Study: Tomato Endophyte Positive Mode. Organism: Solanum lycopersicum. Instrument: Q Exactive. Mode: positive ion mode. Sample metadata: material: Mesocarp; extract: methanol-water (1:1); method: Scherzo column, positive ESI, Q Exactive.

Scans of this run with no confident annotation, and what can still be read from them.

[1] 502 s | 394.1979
strong (>30%): 120.0809 [C8H10N+] 235.1080 [C12H15N2O3+ (C7H13NO3 lost)]
medium (5-30%): 86.0966 [C5H12N+] 175.0867 [C10H11N2O+] 130.0652 [C9H8N+] 180.1021 [C10H14NO2+] 187.1079 [C8H15N2O3+] 263.1028 [C13H15N2O4+ (C6H13NO2 lost)] 190.0863 [C11H12NO2+] 217.0977 [C12H13N2O2+ (C7H15NO4 lost)] 172.0758 [C11H10NO+] 72.0811 [C4H10N+] 88.0394 [C3H6NO2+] 91.0543 [C7H7+] 201.1235 [C9H17N2O3+ (C10H11NO3 lost)] 132.1020 [C6H14NO2+]
weak (<5%): 142.0864 [C7H12NO2+] 144.0809 [C10H10N+]
Assignment: Likely formula C19H27N3O6 ([M+H]+, ion C19H28N3O6+).
Candidates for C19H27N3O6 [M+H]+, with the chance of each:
  Asp-Phe-Leu, CC(C)CC(NC(=O)C(Cc1ccccc1)NC(=O)C(N)CC(=O)O)C(=O)O (0.30)
  Asp-Phe-Ile, CCC(C)C(NC(=O)C(Cc1ccccc1)NC(=O)C(N)CC(=O)O)C(=O)O (0.18)
  other (0.52)

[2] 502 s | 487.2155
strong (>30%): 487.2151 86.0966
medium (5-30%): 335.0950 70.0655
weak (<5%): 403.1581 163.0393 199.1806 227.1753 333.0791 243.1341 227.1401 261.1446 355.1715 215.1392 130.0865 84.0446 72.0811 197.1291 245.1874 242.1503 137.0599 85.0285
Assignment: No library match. Formula: undetermined. Low-mass fragments fit 130.0865 C6H12NO2+, 86.0966 C5H12N+, 84.0446 C4H6NO+, 72.0811 C4H10N+, 70.0655 C4H8N+. Often a marker: 86.0966 (leucine or isoleucine immonium), 70.0655 (proline immonium); isomers are possible.

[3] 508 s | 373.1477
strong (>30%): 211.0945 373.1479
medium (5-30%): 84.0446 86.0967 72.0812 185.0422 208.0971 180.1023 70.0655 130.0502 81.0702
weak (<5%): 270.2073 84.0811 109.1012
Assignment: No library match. Formula: undetermined. Precursor loses C6H10O5 to 211.0945. Low-mass fragments fit 130.0502 C5H8NO3+, 86.0967 C5H12N+, 84.0446 C4H6NO+, 81.0702 C6H9+, 72.0812 C4H10N+, 70.0655 C4H8N+. Often a marker: 84.0446 (glutamate or glutamine fragment); isomers are possible.

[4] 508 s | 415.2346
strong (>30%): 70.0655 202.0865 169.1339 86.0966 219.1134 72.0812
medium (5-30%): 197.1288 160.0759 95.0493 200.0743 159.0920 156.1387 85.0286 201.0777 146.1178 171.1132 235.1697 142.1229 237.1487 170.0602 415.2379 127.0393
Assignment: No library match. Tentative formulas, best first: C22H31N4O4+, score 0.48. Low-mass fragments fit 171.1132 C8H15N2O2+, 169.1339 C9H17N2O+, 159.0920 C10H11N2+, 156.1387 C9H18NO+, 146.1178 C7H16NO2+, 142.1229 C8H16NO+, 127.0393 C6H7O3+, 95.0493 C6H7O+, 86.0966 C5H12N+, 85.0286 C4H5O2+, 72.0812 C4H10N+, 70.0655 C4H8N+. Often a marker: 86.0966 (leucine or isoleucine immonium), 70.0655 (proline immonium); isomers are possible.

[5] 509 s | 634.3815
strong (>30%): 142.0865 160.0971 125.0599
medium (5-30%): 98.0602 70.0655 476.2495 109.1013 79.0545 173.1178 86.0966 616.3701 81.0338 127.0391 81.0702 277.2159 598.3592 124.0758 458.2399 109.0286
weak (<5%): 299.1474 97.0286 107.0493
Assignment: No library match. Tentative formulas, best first: C31H56NO12+, score 0.80. If right, neutral C31H55NO12, [M+H]+. Assuming C31H56NO12+: fragments: 616.3701 C31H54NO11+, 598.3592 C31H52NO10+, 476.2495 C22H38NO10+, 458.2399 C22H36NO9+, 277.2159 C18H29O2+, 173.1178 C9H17O3+, 160.0971 C7H14NO3+, 142.0865 C7H12NO2+, 127.0391 C6H7O3+, 125.0599 C7H9O2+, 124.0758 C7H10NO+, 109.1013 C8H13+, 109.0286 C6H5O2+, 107.0493 C7H7O+, 98.0602 C5H8NO+, 97.0286 C5H5O2+, 86.0966 C5H12N+, 81.0702 C6H9+, 81.0338 C5H5O+, 79.0545 C6H7+, 70.0655 C4H8N+.

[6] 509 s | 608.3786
strong (>30%): 86.0966 [C5H12N+] 156.0771 [C6H10N3O2+]
medium (5-30%): 110.0714 [C5H8N3+] 340.2237 608.3771 [C29H50N7O7+ precursor] 227.1394 [C11H19N2O3+] 269.1609 70.0655 [C4H8N+]
Assignment: Likely formula C29H49N7O7 ([M+H]+, ion C29H50N7O7+).

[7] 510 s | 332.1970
strong (>30%): 202.0865 [C12H12NO2+ (C6H14N2O lost)] 219.1133 [C12H15N2O2+ (C6H11NO lost)] 160.0759 [C10H10NO+ (C8H16N2O2 lost)]
medium (5-30%): 86.0966 [C5H12N+] 159.0919 [C10H11N2+ (C8H15NO3 lost)] 332.1968 [C18H26N3O3+ precursor] 132.0810 [C9H10N+] 141.1024 [C7H13N2O+ (C11H13NO2 lost)]
weak (<5%): 170.0602 [C11H8NO+ (C7H18N2O2 lost)]
Assignment: Tentatively COC(=O)C(Cc1c[nH]c2ccccc12)NC(=O)C(N)CC(C)C or a related isomer (C18H25N3O3, [M+H]+).
Candidates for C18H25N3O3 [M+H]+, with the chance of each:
  COC(=O)C(Cc1c[nH]c2ccccc12)NC(=O)C(N)CC(C)C (0.61)
  CCC(C)C(N)C(=O)NC(Cc1c[nH]c2ccccc12)C(=O)OC (0.18)
  other (0.21)

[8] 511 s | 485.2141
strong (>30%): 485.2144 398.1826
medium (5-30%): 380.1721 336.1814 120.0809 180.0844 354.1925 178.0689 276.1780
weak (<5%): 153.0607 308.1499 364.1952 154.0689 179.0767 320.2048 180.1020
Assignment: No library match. Tentative formulas, best first: C23H37N2O5S2+, score 0.13. Low-mass fragments fit 120.0809 C8H10N+. Often a marker: 120.0809 (phenylalanine immonium); isomers are possible.

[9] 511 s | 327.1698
strong (>30%): 120.0810 [C8H10N+]
medium (5-30%): 180.1022 [C10H14NO2+ (C9H9NO lost)]
Assignment: [M+H]+ of C19H22N2O3; probably COC(=O)C(Cc1ccccc1)NC(=O)C(N)Cc1ccccc1 or a near isomer.
Candidates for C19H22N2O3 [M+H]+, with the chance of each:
  COC(=O)C(Cc1ccccc1)NC(=O)C(N)Cc1ccccc1 (0.78)
  other (0.22)

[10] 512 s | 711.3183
strong (>30%): 711.3184 [C29H48N6NaO13+ precursor]
medium (5-30%): 423.1857 294.1423 283.1266 [C11H20N2NaO5+] 451.1801 223.0697
weak (<5%): 195.0743 [C7H12N2NaO3+] 405.1748 264.1318 [C11H19N3NaO3+] 693.3101 [C29H46N6NaO12+ (H2O lost)] 393.1755 321.1534 511.2379 241.0804 276.1319 [C12H19N3NaO3+] 681.3112 522.2570 412.1706 70.0654 [C4H8N+] 205.0593 [C8H10N2NaO3+] 193.0582 [C7H10N2NaO3+] 72.0811 [C4H10N+]
Assignment: Likely formula C29H48N6O13 ([M+Na]+, ion C29H48N6NaO13+). Class: Carboxylic acids and derivatives. This ion alone may not settle the call.

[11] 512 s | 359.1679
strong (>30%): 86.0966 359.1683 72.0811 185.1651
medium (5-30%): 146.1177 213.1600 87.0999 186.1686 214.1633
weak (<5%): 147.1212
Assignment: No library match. Formula: undetermined. Low-mass fragments fit 146.1177 C7H16NO2+, 86.0966 C5H12N+, 72.0811 C4H10N+. Often a marker: 86.0966 (leucine or isoleucine immonium); isomers are possible.

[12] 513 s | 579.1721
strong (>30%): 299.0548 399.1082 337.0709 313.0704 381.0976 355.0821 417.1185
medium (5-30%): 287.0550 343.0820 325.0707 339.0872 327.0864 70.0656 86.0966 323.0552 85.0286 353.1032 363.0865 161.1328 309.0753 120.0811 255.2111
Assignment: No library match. Formula: undetermined. Precursor loses C6H10O5 to 417.1185, C6H12O6 to 399.1082. Low-mass fragments fit 161.1328 C12H17+, 120.0811 C8H10N+, 86.0966 C5H12N+, 85.0286 C4H5O2+, 70.0656 C4H8N+.

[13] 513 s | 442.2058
strong (>30%): 442.2051 [C19H33NNaO9+ precursor]
medium (5-30%): 345.1527 [C14H26NaO8+ (C5H7NO lost)] 280.1518 [C13H23NNaO4+ (C6H10O5 lost)]
weak (<5%): 228.1233 [C11H18NO4+] 123.1169 [C9H15+] 184.0737 81.0701 [C6H9+] 84.0810 [C5H10N+] 70.0655 [C4H8N+] 104.1071 [C5H14NO+] 86.0967 [C5H12N+] 120.0810 [C8H10N+] 130.0499 [C5H8NO3+] 174.1132 [C8H16NO3+] 99.0443 [C5H7O2+] 202.1077 [C9H16NO4+] 216.1240 [C10H18NO4+] 84.0445 [C4H6NO+] 171.0655 [C8H11O4+] 138.0527 [C5H9NNaO2+] 327.1416 [C14H24NaO7+ (C5H9NO2 lost)] 102.0914 [C5H12NO+]
Assignment: Likely formula C19H33NO9 ([M+Na]+, ion C19H33NNaO9+). A better scan would help confirm this.

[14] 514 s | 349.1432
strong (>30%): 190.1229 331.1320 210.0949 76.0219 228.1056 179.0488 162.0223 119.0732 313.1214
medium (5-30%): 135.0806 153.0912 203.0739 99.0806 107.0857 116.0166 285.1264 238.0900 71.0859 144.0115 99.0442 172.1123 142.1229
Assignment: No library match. Tentative formulas, best first: C14H25N2O6S+, score 0.78. If right, neutral C14H24N2O6S, [M+H]+. Assuming C14H25N2O6S+: fragments: 331.1320 C14H23N2O5S+, 313.1214 C14H21N2O4S+, 285.1264 C13H21N2O3S+, 238.0900 C12H16NO2S+, 228.1056 C11H18NO2S+, 210.0949 C11H16NOS+, 203.0739 C9H15O3S+, 190.1229 C12H16NO+, 172.1123 C12H14N+, 162.0223 C5H8NO3S+, 153.0912 C9H13O2+, 144.0115 C5H6NO2S+, 142.1229 C8H16NO+, 135.0806 C9H11O+, 116.0166 C4H6NOS+, 107.0857 C8H11+, 99.0806 C6H11O+, 99.0442 C5H7O2+, 76.0219 C2H6NS+, 71.0859 C5H11+. Precursor loses H2O to 331.1320, 2 H2O to 313.1214, CH2O2 + H2O to 285.1264.

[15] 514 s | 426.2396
strong (>30%): 120.0810 [C8H10N+] 86.0966 [C5H12N+]
medium (5-30%): 233.1652 [C14H21N2O+ (C10H11NO3 lost)] 267.1494 [C17H19N2O+ (C7H13NO3 lost)] 261.1600 [C15H21N2O2+ (C9H11NO2 lost)]
Assignment: Tentatively Leu-Phe-Phe, CC(C)CC(N)C(=O)NC(Cc1ccccc1)C(=O)NC(Cc1ccccc1)C(=O)O or a related isomer (C24H31N3O4, [M+H]+). Class: Polypeptides.
Candidates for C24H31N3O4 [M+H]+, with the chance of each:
  Phe-Leu-Phe, CC(C)CC(NC(=O)C(N)Cc1ccccc1)C(=O)NC(Cc1ccccc1)C(=O)O (0.25)
  Leu-Phe-Phe, CC(C)CC(N)C(=O)NC(Cc1ccccc1)C(=O)NC(Cc1ccccc1)C(=O)O (0.14)
  Phe-Phe-Leu, CC(C)CC(NC(=O)C(Cc1ccccc1)NC(=O)C(N)Cc1ccccc1)C(=O)O (0.04)
  Phe-Ile-Phe, CCC(C)C(NC(=O)C(N)Cc1ccccc1)C(=O)NC(Cc1ccccc1)C(=O)O (0.03)
  other (0.54)

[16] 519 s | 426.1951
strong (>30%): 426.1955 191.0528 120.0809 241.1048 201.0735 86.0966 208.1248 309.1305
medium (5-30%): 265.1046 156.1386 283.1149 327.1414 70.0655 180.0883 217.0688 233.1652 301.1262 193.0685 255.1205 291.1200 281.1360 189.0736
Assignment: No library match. Formula: undetermined. Low-mass fragments fit 156.1386 C9H18NO+, 120.0809 C8H10N+, 86.0966 C5H12N+, 70.0655 C4H8N+. Often a marker: 120.0809 (phenylalanine immonium), 86.0966 (leucine or isoleucine immonium), 70.0655 (proline immonium); isomers are possible.

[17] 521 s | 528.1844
strong (>30%): 528.1841 [C25H31NNaO10+ precursor] 72.0812 [C4H10N+] 86.0966 [C5H12N+]
medium (5-30%): 70.0655 [C4H8N+] 213.1603 366.1313 [C19H21NNaO5+ (C6H10O5 lost)] 185.1650 146.1177 [C7H16NO2+] 282.1448 300.1545 120.0810 [C8H10N+] 380.2523 159.1130 267.1682 312.2271
weak (<5%): 254.1514 [C15H21NNaO+] 183.0765 229.1547 84.0447 [C4H6NO+] 171.1132 429.1990 201.0871
Assignment: Likely formula C25H31NO10 ([M+Na]+, ion C25H31NNaO10+). This ion alone may not settle the call.

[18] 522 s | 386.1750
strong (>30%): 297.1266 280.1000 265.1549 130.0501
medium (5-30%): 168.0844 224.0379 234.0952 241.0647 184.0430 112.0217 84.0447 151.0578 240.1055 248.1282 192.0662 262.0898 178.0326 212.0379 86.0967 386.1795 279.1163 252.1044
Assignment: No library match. Tentative formulas, best first: C17H28N3O5S+, score 0.51. If right, neutral C17H27N3O5S, [M+H]+. Assuming C17H28N3O5S+: assigned ions: 297.1266 C14H21N2O3S+, 280.1000 C14H18NO3S+, 279.1163 C14H19N2O2S+, 265.1549 C14H21N2O3+, 262.0898 C14H16NO2S+, 248.1282 C14H18NO3+, 241.0647 C10H13N2O3S+, 240.1055 C12H18NO2S+, 234.0952 C13H16NOS+, 224.0379 C10H10NO3S+, 212.0379 C9H10NO3S+, 192.0662 C10H10NO3+, 184.0430 C8H10NO2S+, 178.0326 C9H8NOS+, 168.0844 C9H14NS+, 151.0578 C9H11S+, 130.0501 C5H8NO3+, 112.0217 C5H6NS+, 86.0967 C5H12N+, 84.0447 C4H6NO+.

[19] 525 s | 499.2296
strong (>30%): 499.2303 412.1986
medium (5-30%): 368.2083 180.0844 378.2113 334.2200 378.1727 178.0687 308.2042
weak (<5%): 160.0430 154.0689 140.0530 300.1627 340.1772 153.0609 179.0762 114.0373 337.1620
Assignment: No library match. Tentative formulas, best first: C24H39N2O5S2+, score 0.59. Assuming C24H39N2O5S2+: peaks explained: 412.1986 C21H34NO3S2+, 378.2113 C21H32NO3S+, 378.1727 C20H28NO4S+, 368.2083 C20H34NOS2+, 340.1772 C18H30NOS2+, 334.2200 C20H32NOS+, 308.2042 C18H30NOS+, 300.1627 C15H26NO3S+, 180.0844 C10H14NS+, 178.0687 C10H12NS+, 160.0430 C6H10NO2S+, 154.0689 C8H12NS+, 140.0530 C7H10NS+, 114.0373 C5H8NS+.

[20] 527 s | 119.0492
strong (>30%): 91.0543 [C7H7+ (CO lost)] 119.0493 [C8H7O+ precursor]
medium (5-30%): 117.0699 103.0544 102.0915
Assignment: The ion is C8H7O+.
Candidates, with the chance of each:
  Phenylacetic acid, O=C(O)Cc1ccccc1 as [M+H-H2O]+ (0.30)
  4-ethenylidenecyclohexa-2,5-dien-1-one, C=C=C1C=CC(=O)C=C1 as [M+H]+ (0.04)
  other (0.66)

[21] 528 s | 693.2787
strong (>30%): 319.1291 [C16H19N2O5+] 301.1181 [C16H17N2O4+] 259.1078 [C14H15N2O3+] 204.0659 [C11H10NO3+]
medium (5-30%): 337.1396 [C16H21N2O6+] 172.0394 [C10H6NO2+] 273.1235 [C15H17N2O3+] 675.2669 [C35H39N4O10+ (H2O lost)] 255.1131 [C15H15N2O2+]
weak (<5%): 214.0867 [C13H12NO2+] 325.1184 [C18H17N2O4+]
Assignment: Likely formula C35H40N4O11 ([M+H]+, ion C35H41N4O11+).

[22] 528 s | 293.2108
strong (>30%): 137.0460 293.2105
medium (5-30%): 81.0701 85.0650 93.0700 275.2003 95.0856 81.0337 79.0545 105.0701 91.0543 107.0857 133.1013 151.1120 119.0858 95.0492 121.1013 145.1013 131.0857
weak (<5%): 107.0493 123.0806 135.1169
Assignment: The ion is C18H29O3+.
